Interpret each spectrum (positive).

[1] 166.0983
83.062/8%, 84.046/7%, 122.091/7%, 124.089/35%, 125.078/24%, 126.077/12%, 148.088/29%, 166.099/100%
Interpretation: Best ion formula, uncertain: C8H12N3O+. A better scan would help confirm this. Observed at 775 s.

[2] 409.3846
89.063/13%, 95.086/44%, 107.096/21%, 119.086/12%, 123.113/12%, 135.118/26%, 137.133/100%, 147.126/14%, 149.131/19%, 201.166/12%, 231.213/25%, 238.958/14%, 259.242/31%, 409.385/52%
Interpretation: Composition C30H49+; not identified further. A better scan would help confirm this. Observed at 776 s.
Assigned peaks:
- m/z 409.385 C30H49+ precursor
- m/z 259.242 C19H31+
- m/z 231.213 C17H27+
- m/z 137.133 C10H17+
- m/z 135.118 C10H15+
- m/z 119.086 C9H11+
- m/z 95.086 C7H11+

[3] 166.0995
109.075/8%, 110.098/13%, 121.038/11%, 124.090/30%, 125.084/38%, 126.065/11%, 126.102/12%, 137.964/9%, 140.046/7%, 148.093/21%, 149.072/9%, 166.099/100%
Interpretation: Mass differences fit C2H2O to 124.090. Small ions: 110.098 C7H12N+. Observed at 777 s.

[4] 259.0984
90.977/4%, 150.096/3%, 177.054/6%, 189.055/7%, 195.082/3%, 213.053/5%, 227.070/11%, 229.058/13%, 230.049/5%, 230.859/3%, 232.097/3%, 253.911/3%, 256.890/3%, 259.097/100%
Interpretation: Best ion formula, uncertain: C15H15O4+. A better scan would help confirm this. Observed at 780 s.

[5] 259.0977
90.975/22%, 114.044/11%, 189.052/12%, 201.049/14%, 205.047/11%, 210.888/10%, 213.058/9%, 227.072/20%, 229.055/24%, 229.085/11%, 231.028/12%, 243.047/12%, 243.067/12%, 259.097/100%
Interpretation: Composition C15H15O4+; not identified further. A better scan would help confirm this. Observed at 783 s.

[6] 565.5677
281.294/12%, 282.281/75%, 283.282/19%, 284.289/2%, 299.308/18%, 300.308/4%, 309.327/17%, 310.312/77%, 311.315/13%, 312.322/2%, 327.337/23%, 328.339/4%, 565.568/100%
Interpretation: [M+H]+ of C36H72N2O2; probably N-[2-(hexadecanoylamino)ethyl]octadecanamide, CCCCCCCCCCCCCCCCCC(=O)NCCNC(=O)CCCCCCCCCCCCCCC or a near isomer. Class: Fatty Acyls. Observed at 783 s.
Assigned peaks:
- m/z 565.568 C36H73N2O2+ precursor
- m/z 327.337 C20H43N2O+
- m/z 310.312 C20H40NO+
- m/z 309.327 C20H41N2+
- m/z 299.308 C18H39N2O+
- m/z 282.281 C18H36NO+
- m/z 281.294 C18H37N2+
Candidates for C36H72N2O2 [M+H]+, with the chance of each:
- N-[2-(hexadecanoylamino)ethyl]octadecanamide, CCCCCCCCCCCCCCCCCC(=O)NCCNC(=O)CCCCCCCCCCCCCCC: 73%
- other: 27%

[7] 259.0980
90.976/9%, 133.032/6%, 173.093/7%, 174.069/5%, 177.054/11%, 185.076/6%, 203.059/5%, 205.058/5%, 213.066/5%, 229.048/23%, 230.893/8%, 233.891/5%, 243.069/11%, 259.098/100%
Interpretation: Composition C15H15O4+; not identified further. A better scan would help confirm this. Observed at 784 s.

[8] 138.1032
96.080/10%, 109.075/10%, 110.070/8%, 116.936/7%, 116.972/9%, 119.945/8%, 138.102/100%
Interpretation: Ion C7H12N3+, likely [M+H]+ of C7H11N3; structure open. Observed at 789 s.
Assigned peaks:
- m/z 138.102 C7H12N3+ precursor
- m/z 110.070 C5H8N3+ loss of C2H4
- m/z 109.075 C6H9N2+ loss of CH3N
- m/z 96.080 C6H10N+ loss of CH2N2
Candidates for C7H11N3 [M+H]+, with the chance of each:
- 2,3,4,6,7,8-hexahydropyrido[3,2-d]pyrimidine, C1CN=C2CNCN=C2C1: 18%
- 6-methyl-2,6-diazabicyclo[3.2.0]heptane-2-carbonitrile, CN1CC2C1CCN2C#N: 4%
- 2-methyl-4,5,6,7-tetrahydropyrazolo[4,3-c]pyridine, Cn1cc2c(n1)CCNC2: 3%
- other: 75%

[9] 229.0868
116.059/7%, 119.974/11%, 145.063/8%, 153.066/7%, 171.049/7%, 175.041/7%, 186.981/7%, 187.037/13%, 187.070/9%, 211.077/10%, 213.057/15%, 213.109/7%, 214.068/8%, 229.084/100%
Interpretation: Best ion formula, uncertain: C14H13O3+. Observed at 793 s.

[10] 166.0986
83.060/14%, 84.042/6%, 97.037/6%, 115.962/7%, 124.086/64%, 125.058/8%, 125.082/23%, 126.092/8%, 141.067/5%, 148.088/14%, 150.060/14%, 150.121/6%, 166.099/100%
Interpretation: Best ion formula, uncertain: C8H12N3O+. A better scan would help confirm this. Observed at 794 s.

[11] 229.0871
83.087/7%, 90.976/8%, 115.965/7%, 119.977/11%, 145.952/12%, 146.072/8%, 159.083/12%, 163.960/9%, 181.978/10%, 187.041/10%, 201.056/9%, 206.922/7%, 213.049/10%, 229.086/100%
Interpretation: Best ion formula, uncertain: C14H13O3+. Observed at 795 s.

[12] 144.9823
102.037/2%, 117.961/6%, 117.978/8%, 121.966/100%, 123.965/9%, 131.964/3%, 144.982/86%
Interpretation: Reads as inorganic or metal-containing ion. Observed at 797 s.

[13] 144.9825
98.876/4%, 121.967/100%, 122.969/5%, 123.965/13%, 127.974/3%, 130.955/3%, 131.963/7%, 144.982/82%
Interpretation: Reads as inorganic or metal-containing ion. Observed at 799 s.

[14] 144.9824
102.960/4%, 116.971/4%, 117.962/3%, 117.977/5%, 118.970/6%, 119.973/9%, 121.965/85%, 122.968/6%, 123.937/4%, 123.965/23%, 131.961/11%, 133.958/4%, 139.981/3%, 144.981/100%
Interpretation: Reads as inorganic or metal-containing ion. Observed at 800 s.

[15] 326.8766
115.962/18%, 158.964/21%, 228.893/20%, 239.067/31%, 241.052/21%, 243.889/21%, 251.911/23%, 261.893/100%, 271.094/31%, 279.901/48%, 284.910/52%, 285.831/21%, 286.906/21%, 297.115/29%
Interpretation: Reads as inorganic or metal-containing ion. A better scan would help confirm this. Observed at 803 s.

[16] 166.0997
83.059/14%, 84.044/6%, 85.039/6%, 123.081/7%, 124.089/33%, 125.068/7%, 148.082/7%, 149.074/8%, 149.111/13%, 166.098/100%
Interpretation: Mass differences fit NH3 to 149.074, C2H2O to 124.089. Observed at 805 s.

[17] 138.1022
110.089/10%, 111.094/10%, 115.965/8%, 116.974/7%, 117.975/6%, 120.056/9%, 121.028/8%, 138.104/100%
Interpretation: Best ion formula, uncertain: C7H12N3+. Observed at 806 s.

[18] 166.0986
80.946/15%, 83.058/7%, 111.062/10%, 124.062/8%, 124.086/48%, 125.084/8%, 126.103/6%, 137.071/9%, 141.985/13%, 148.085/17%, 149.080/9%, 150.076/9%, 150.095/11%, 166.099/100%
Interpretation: Best ion formula, uncertain: C8H12N3O+. A better scan would help confirm this. Observed at 807 s.

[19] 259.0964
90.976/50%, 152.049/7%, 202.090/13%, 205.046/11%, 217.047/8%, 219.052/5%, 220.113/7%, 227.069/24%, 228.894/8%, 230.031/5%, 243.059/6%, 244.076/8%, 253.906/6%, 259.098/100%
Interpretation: Best ion formula, uncertain: C15H15O4+. Observed at 814 s.

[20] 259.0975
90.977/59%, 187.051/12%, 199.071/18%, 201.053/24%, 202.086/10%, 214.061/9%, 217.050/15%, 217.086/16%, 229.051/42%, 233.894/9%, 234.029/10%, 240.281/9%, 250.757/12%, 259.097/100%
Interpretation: Composition C15H15O4+; not identified further. A better scan would help confirm this. Observed at 816 s.

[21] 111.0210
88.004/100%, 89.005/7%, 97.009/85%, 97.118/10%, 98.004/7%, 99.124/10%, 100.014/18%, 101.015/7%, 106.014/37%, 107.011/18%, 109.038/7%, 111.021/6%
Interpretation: Best ion formula, uncertain: C2H8O3P+. A better scan would help confirm this. Some main peaks are unassigned, so the spectrum may be mixed. Observed at 820 s.

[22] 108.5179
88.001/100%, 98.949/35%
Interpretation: Reads as inorganic or metal-containing ion. A better scan would help confirm this. Observed at 821 s.

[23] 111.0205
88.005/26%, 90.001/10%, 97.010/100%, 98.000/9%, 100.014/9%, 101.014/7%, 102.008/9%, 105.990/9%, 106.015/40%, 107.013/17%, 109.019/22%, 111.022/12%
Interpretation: Best ion formula, uncertain: C2H8O3P+. A better scan would help confirm this. Observed at 822 s.

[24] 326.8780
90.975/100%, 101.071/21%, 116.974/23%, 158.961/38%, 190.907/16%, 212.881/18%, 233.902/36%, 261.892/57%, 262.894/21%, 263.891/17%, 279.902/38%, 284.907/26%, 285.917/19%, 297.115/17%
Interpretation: Reads as inorganic or metal-containing ion. A better scan would help confirm this. Observed at 822 s.

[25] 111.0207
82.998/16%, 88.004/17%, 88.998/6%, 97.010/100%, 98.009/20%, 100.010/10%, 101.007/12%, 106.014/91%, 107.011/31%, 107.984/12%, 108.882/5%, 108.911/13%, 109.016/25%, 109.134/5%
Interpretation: Best ion formula, uncertain: C2H8O3P+. A better scan would help confirm this. Observed at 824 s.

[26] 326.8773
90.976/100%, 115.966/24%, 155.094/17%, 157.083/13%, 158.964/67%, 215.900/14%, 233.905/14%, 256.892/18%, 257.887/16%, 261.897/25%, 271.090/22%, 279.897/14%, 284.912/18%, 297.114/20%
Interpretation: Reads as inorganic or metal-containing ion. A better scan would help confirm this. Observed at 824 s.

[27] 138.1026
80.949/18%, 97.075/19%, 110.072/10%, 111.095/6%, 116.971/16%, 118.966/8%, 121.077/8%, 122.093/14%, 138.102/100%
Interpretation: Best ion formula, uncertain: C7H12N3+. A better scan would help confirm this. Observed at 826 s.

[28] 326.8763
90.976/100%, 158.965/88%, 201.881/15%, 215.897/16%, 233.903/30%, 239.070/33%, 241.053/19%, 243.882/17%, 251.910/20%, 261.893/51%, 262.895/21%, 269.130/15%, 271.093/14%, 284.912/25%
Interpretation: Probably not a sample metabolite as such: salt cluster ion, C2H6O6Cl2Na4K+. A better scan would help confirm this. Observed at 827 s.

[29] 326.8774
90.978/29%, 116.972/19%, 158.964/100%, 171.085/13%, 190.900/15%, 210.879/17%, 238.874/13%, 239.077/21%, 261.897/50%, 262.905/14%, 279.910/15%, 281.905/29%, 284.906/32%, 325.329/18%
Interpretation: Probably not a sample metabolite as such: salt cluster ion, C2H6O6Cl2Na4K+. A better scan would help confirm this. Observed at 827 s.

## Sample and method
Species: Citrus sinensis
Acquired on: maXis 4G
Preparation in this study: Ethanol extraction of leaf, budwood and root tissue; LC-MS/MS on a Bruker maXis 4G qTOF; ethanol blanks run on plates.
Sample metadata: setting: orchard grove; strain: Hamlin scion; extract: ethanol; genotype: rootstock Swingle; material: Budwood; disease rating: 1
Data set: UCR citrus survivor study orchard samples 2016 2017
